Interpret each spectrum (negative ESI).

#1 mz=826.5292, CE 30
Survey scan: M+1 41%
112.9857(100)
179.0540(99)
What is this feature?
Probably HexCer 34:2;O3, C40H75NO9, as [M+CF3COO]-. This ion alone may not settle the call. Estimated probability 0.75. RT = 10.3 min

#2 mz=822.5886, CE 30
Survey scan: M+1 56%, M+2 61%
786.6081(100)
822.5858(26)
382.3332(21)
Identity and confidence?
Tentatively the lipid HexCer 38:1;O4 (C44H85NO10, [M+Cl]-). Estimated probability 0.60. RT = 10.3 min

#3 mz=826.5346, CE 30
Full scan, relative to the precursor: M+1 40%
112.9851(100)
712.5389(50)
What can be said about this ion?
The ion is C42H77NNaO13-. This ion alone may not settle the call. Estimated probability 0.92. RT = 10.3 min

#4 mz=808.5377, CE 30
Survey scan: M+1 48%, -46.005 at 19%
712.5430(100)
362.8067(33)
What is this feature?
Tentative composition C41H79NO12P-. A better scan would help confirm this. RT = 10.3 min

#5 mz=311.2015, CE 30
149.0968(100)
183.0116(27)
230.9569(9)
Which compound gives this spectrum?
Likely formula C21H28O2 ([M-H]-, ion C21H27O2-). Class: Benzene and substituted derivatives. Estimated probability 0.86. RT = 10.4 min

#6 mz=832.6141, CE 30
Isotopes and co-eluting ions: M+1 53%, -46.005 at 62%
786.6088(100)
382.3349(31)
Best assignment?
The ion is C45H86NO12-. Class: Fatty Acyls. Estimated probability 1.00. RT = 10.4 min

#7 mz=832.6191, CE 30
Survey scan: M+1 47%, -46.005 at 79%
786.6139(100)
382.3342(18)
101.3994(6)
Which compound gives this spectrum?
The ion is C45H86NO12-. A better scan would help confirm this. RT = 10.4 min

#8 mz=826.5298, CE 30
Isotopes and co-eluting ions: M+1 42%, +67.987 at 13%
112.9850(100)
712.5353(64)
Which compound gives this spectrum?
The ion is C42H77NNaO13-. This ion alone may not settle the call. Estimated probability 0.97. RT = 10.5 min

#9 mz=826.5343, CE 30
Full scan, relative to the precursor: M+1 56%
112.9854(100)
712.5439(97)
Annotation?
Tentative composition C42H77NNaO13-. This ion alone may not settle the call. Estimated probability 0.79. RT = 10.5 min

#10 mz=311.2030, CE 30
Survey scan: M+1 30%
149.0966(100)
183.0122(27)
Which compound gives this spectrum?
Likely formula C21H28O2 ([M-H]-, ion C21H27O2-). Class: Benzene and substituted derivatives. Estimated probability 0.78. RT = 10.6 min.
Structure candidates for C21H28O2 [M-H]-, most likely first: 2-[(3,5-diethyl-2-hydroxyphenyl)methyl]-4,6-diethylphenol, CCc1cc(CC)c(O)c(Cc2cc(CC)cc(CC)c2O)c1 (0.10); Cc1cc(Cc2cc(C)c(C(C)C)cc2O)c(O)cc1C(C)C (0.07); 2-tert-butyl-6-[(3-tert-butyl-2-hydroxyphenyl)methyl]phenol, CC(C)(C)c1cccc(Cc2cccc(C(C)(C)C)c2O)c1O (0.06); 4-tert-butyl-2-[(5-tert-butyl-2-hydroxyphenyl)methyl]phenol, CC(C)(C)c1ccc(O)c(Cc2cc(C(C)(C)C)ccc2O)c1 (0.06); none of these (0.71)

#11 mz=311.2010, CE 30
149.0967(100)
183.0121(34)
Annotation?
Likely formula C21H28O2 ([M-H]-, ion C21H27O2-). Class: Benzene and substituted derivatives. Estimated probability 0.78. RT = 10.6 min.
Structure candidates for C21H28O2 [M-H]-, most likely first: 2-[(3,5-diethyl-2-hydroxyphenyl)methyl]-4,6-diethylphenol, CCc1cc(CC)c(O)c(Cc2cc(CC)cc(CC)c2O)c1 (0.10); Cc1cc(Cc2cc(C)c(C(C)C)cc2O)c(O)cc1C(C)C (0.07); 2-tert-butyl-6-[(3-tert-butyl-2-hydroxyphenyl)methyl]phenol, CC(C)(C)c1cccc(Cc2cccc(C(C)(C)C)c2O)c1O (0.06); 4-tert-butyl-2-[(5-tert-butyl-2-hydroxyphenyl)methyl]phenol, CC(C)(C)c1ccc(O)c(Cc2cc(C(C)(C)C)ccc2O)c1 (0.06); none of these (0.71)

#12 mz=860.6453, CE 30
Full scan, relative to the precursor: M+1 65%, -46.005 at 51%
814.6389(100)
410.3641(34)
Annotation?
The ion is C47H90NO12-. Class: Sphingolipids. Estimated probability 1.00. RT = 10.6 min

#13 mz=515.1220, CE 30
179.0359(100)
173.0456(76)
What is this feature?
The ion is C25H23O12-. A better scan would help confirm this. RT = 10.6 min

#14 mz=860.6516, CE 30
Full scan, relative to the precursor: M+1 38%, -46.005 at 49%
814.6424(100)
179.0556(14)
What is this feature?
The ion is C47H90NO12-. Class: Sphingolipids. Estimated probability 1.00. RT = 10.6 min

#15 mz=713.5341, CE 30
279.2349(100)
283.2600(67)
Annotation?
Tentative composition C44H73O7-. A better scan would help confirm this. RT = 10.7 min

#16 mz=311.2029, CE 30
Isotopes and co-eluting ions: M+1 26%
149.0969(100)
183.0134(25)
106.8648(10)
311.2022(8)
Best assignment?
Likely formula C21H28O2 ([M-H]-, ion C21H27O2-). Class: Benzene and substituted derivatives. Estimated probability 0.76. RT = 10.7 min.
Structure candidates for C21H28O2 [M-H]-, most likely first: dydrogesterone, CC(=O)C1CCC2C3C=CC4=CC(=O)CCC4(C)C3CCC12C (0.11); none of these (0.89)

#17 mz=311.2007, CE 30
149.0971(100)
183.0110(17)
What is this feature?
Likely formula C21H28O2 ([M-H]-, ion C21H27O2-). Class: Benzene and substituted derivatives. Estimated probability 0.78. RT = 10.7 min.
Structure candidates for C21H28O2 [M-H]-, most likely first: 2-[(3,5-diethyl-2-hydroxyphenyl)methyl]-4,6-diethylphenol, CCc1cc(CC)c(O)c(Cc2cc(CC)cc(CC)c2O)c1 (0.10); Cc1cc(Cc2cc(C)c(C(C)C)cc2O)c(O)cc1C(C)C (0.07); 2-tert-butyl-6-[(3-tert-butyl-2-hydroxyphenyl)methyl]phenol, CC(C)(C)c1cccc(Cc2cccc(C(C)(C)C)c2O)c1O (0.06); 4-tert-butyl-2-[(5-tert-butyl-2-hydroxyphenyl)methyl]phenol, CC(C)(C)c1ccc(O)c(Cc2cc(C(C)(C)C)ccc2O)c1 (0.06); none of these (0.71)

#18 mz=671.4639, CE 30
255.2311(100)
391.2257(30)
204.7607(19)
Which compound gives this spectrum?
Tentatively the lipid PA 34:2 (C37H69O8P, [M-H]-). Estimated probability 0.54. RT = 10.8 min

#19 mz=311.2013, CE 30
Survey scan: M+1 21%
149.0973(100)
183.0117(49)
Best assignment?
Likely formula C21H28O2 ([M-H]-, ion C21H27O2-). Class: Benzene and substituted derivatives. Estimated probability 0.78. RT = 10.9 min.
Structure candidates for C21H28O2 [M-H]-, most likely first: 2-[(3,5-diethyl-2-hydroxyphenyl)methyl]-4,6-diethylphenol, CCc1cc(CC)c(O)c(Cc2cc(CC)cc(CC)c2O)c1 (0.10); Cc1cc(Cc2cc(C)c(C(C)C)cc2O)c(O)cc1C(C)C (0.07); 2-tert-butyl-6-[(3-tert-butyl-2-hydroxyphenyl)methyl]phenol, CC(C)(C)c1cccc(Cc2cccc(C(C)(C)C)c2O)c1O (0.06); 4-tert-butyl-2-[(5-tert-butyl-2-hydroxyphenyl)methyl]phenol, CC(C)(C)c1ccc(O)c(Cc2cc(C(C)(C)C)ccc2O)c1 (0.06); none of these (0.71)

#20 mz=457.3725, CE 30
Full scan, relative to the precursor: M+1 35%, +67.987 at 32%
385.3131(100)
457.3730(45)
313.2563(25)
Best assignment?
Tentative composition C30H49O3-. A better scan would help confirm this. RT = 10.9 min

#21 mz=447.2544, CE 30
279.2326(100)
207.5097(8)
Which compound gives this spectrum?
[M-H]- of C22H41O7P; a weak lead is CCCCCC=CCC=CCCCCCCCC(=O)OCC(O)COP(=O)(O)OC or something close to it. Class: Glycerophospholipids. A better scan would help confirm this. Estimated probability 0.50. RT = 11.0 min.
Structure candidates for C22H41O7P [M-H]-, most likely first: CCCCCC=CCC=CCCCCCCCC(=O)OCC(O)COP(=O)(O)OC (0.50); CCCCCC=CCC=CCCCCCCCC(=O)OC(CO)COP(=O)(O)OC (in silico) (0.05); none of these (0.45)

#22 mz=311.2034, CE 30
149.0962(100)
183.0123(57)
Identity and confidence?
Likely formula C21H28O2 ([M-H]-, ion C21H27O2-). Class: Benzene and substituted derivatives. Estimated probability 0.78. RT = 11.0 min.
Structure candidates for C21H28O2 [M-H]-, most likely first: 2-[(3,5-diethyl-2-hydroxyphenyl)methyl]-4,6-diethylphenol, CCc1cc(CC)c(O)c(Cc2cc(CC)cc(CC)c2O)c1 (0.10); Cc1cc(Cc2cc(C)c(C(C)C)cc2O)c(O)cc1C(C)C (0.07); 2-tert-butyl-6-[(3-tert-butyl-2-hydroxyphenyl)methyl]phenol, CC(C)(C)c1cccc(Cc2cccc(C(C)(C)C)c2O)c1O (0.06); 4-tert-butyl-2-[(5-tert-butyl-2-hydroxyphenyl)methyl]phenol, CC(C)(C)c1ccc(O)c(Cc2cc(C(C)(C)C)ccc2O)c1 (0.06); none of these (0.71)

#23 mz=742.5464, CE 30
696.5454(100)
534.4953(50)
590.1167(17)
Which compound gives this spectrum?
The ion is C41H76NO10-. A better scan would help confirm this. RT = 11.0 min

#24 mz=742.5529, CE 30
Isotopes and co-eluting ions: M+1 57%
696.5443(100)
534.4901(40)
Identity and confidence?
[M+HCOO]- of HexCer 34:2;O2, C40H75NO8. Estimated probability 1.00. RT = 11.1 min

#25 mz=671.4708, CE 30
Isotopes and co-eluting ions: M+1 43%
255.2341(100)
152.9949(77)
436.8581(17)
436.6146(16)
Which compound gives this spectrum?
The ion is C37H68O8P-. A better scan would help confirm this. RT = 11.1 min

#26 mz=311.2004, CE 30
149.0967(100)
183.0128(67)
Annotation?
Likely formula C21H28O2 ([M-H]-, ion C21H27O2-). Class: Benzene and substituted derivatives. Estimated probability 0.78. RT = 11.1 min.
Structure candidates for C21H28O2 [M-H]-, most likely first: 2-[(3,5-diethyl-2-hydroxyphenyl)methyl]-4,6-diethylphenol, CCc1cc(CC)c(O)c(Cc2cc(CC)cc(CC)c2O)c1 (0.10); Cc1cc(Cc2cc(C)c(C(C)C)cc2O)c(O)cc1C(C)C (0.07); 2-tert-butyl-6-[(3-tert-butyl-2-hydroxyphenyl)methyl]phenol, CC(C)(C)c1cccc(Cc2cccc(C(C)(C)C)c2O)c1O (0.06); 4-tert-butyl-2-[(5-tert-butyl-2-hydroxyphenyl)methyl]phenol, CC(C)(C)c1ccc(O)c(Cc2cc(C(C)(C)C)ccc2O)c1 (0.06); none of these (0.71)

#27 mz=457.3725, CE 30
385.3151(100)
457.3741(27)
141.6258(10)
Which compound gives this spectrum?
Tentative composition C30H49O3-. A better scan would help confirm this. Some main peaks are unassigned, so the spectrum may be mixed. RT = 11.1 min

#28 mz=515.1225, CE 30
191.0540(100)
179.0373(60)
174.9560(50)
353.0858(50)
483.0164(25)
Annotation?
The ion is C25H23O12-. A better scan would help confirm this. Some main peaks are unassigned, so the spectrum may be mixed. RT = 11.1 min

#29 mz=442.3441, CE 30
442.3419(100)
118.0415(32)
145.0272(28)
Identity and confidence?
Tentative composition C29H45O3-. The selected precursor is its M+1 isotope peak. Estimated probability 0.63. RT = 11.1 min

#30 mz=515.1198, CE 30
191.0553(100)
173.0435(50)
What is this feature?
Likely Isochlorogenic acid A, O=C(C=Cc1ccc(O)c(O)c1)OC1CC(O)(C(=O)O)CC(OC(=O)C=Cc2ccc(O)c(O)c2)C1O or a close isomer (C25H24O12, [M-H]-). Estimated probability 0.81. RT = 11.2 min.
Structure candidates for C25H24O12 [M-H]-, most likely first: Isochlorogenic acid A, O=C(C=Cc1ccc(O)c(O)c1)OC1CC(O)(C(=O)O)CC(OC(=O)C=Cc2ccc(O)c(O)c2)C1O (0.25); 3,4-di-O-caffeoylquinic acid, O=C(C=Cc1ccc(O)c(O)c1)OC1CC(O)(C(=O)O)CC(O)C1OC(=O)C=Cc1ccc(O)c(O)c1 (0.21); Cynarin, O=C(C=Cc1ccc(O)c(O)c1)OC1CC(OC(=O)C=Cc2ccc(O)c(O)c2)(C(=O)O)CC(O)C1O (0.17); 1,4-Dicaffeoylquinic acid, O=C(C=Cc1ccc(O)c(O)c1)OC1C(O)CC(OC(=O)C=Cc2ccc(O)c(O)c2)(C(=O)O)CC1O (0.08); O=C(C=Cc1ccc(O)c(O)c1)OC1CC(OC(=O)C=Cc2ccc(O)c(O)c2)C(O)C(O)(C(=O)O)C1 (0.06); none of these (0.23)

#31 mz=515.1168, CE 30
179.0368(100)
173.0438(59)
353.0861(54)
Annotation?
The ion is C25H23O12-. A better scan would help confirm this. RT = 11.3 min

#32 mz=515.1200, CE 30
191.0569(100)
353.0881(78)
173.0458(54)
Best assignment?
Likely Cynarin, O=C(C=Cc1ccc(O)c(O)c1)OC1CC(OC(=O)C=Cc2ccc(O)c(O)c2)(C(=O)O)CC(O)C1O or a close isomer (C25H24O12, [M-H]-). Estimated probability 0.78. RT = 11.4 min.
Structure candidates for C25H24O12 [M-H]-, most likely first: Cynarin, O=C(C=Cc1ccc(O)c(O)c1)OC1CC(OC(=O)C=Cc2ccc(O)c(O)c2)(C(=O)O)CC(O)C1O (0.14); Isochlorogenic acid A, O=C(C=Cc1ccc(O)c(O)c1)OC1CC(O)(C(=O)O)CC(OC(=O)C=Cc2ccc(O)c(O)c2)C1O (0.14); 3,4-di-O-caffeoylquinic acid, O=C(C=Cc1ccc(O)c(O)c1)OC1CC(O)(C(=O)O)CC(O)C1OC(=O)C=Cc1ccc(O)c(O)c1 (0.12); O=C(C=Cc1ccc(O)c(O)c1)OC1CC(O)(C(=O)O)CC(O)C1OC(=O)C=Cc1cc(O)cc(O)c1 (0.05); O=C(C=Cc1ccc(O)c(O)c1)OC1CCC(OC(=O)C=Cc2ccc(O)c(O)c2)(C(=O)O)C(O)C1O (0.03); none of these (0.52)

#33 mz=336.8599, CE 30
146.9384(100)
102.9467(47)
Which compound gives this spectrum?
Likely inorganic or metal-containing ion. A better scan would help confirm this. Estimated probability 0.78. RT = 11.6 min

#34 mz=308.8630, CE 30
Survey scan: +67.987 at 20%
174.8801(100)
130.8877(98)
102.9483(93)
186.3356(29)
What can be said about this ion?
Likely inorganic or metal-containing ion. Estimated probability 0.80. RT = 11.6 min

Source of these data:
Source: Ipomoea batatas
Mass spectrometer: Shimadzu LCMS-9030
Material: leaves
Strain: Jane
Extract: 80% methanol
Method: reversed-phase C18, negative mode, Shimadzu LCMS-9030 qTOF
Sample: sample source: leaves Biological Replication; chromatography: Reversed phase; Shim pack Velox C18 (100 x 2.1 mm, 2.7 um)
Data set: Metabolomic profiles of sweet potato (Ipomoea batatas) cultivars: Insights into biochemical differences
